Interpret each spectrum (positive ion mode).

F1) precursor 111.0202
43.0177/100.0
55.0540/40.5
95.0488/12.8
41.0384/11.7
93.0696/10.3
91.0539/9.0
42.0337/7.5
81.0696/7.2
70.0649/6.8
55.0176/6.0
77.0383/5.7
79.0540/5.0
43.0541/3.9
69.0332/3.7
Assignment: By mass alone: 55.0176 C3H3O+, 43.0177 C2H3O+. Retention time: 15.2 min. Energy setting: 35.

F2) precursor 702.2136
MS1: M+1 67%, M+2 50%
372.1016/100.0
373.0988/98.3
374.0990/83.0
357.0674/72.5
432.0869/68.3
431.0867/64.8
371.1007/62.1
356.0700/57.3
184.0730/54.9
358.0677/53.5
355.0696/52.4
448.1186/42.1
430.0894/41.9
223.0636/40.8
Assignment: Likely siloxane background ion. This scan alone may not settle the call. Retention time: 15.2 min. Energy setting: 20.

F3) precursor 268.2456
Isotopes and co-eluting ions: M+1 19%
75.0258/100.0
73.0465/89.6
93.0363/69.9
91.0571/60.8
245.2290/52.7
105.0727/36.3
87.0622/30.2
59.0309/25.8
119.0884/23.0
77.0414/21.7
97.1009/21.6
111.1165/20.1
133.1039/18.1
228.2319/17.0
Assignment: Unknown. Retention time: 15.2 min. Energy setting: 20.

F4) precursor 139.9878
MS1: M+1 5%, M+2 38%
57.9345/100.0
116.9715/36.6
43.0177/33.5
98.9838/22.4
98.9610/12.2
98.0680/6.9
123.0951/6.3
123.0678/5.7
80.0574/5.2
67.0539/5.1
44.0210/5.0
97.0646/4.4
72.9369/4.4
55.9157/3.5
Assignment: Likely inorganic or metal-containing ion. This scan alone may not settle the call. Retention time: 15.2 min. Energy setting: 35.

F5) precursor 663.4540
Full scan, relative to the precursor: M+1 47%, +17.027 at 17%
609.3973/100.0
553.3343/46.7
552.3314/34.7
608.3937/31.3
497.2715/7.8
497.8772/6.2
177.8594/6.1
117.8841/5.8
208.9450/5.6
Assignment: Ion formula probably C42H64O4P+. This scan alone may not settle the call. Some main peaks are unassigned, so the spectrum may be mixed. Retention time: 15.2 min. Energy setting: 20.

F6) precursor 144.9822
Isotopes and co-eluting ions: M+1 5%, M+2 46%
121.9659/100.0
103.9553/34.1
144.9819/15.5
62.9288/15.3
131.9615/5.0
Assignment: Likely inorganic or metal-containing ion. Retention time: 15.2 min. Energy setting: 20.

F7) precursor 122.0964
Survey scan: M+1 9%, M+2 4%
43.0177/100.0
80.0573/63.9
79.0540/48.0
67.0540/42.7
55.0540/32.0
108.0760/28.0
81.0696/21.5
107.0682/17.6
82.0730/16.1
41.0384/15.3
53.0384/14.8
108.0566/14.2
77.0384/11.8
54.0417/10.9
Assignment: Ion formula probably C8H12N+. Some main peaks are unassigned, so the spectrum may be mixed. Retention time: 15.2 min. Energy setting: 45.

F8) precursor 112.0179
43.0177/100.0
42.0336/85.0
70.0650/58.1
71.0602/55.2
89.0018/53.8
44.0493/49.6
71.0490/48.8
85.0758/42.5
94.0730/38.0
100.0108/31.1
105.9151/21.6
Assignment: Not annotated. Retention time: 15.3 min. Energy setting: 20.

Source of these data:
Species: Homo sapiens
Acquired on: Thermo Orbitrap Fusion Lumos Tribrid
Sample: method: reversed-phase positive mode; health: leukemia, short-term responder to CD19 CAR T therapy; material: CAR-T cells; treatment: rapamycin (mTOR inhibitor); outcome: Short term responders
Project: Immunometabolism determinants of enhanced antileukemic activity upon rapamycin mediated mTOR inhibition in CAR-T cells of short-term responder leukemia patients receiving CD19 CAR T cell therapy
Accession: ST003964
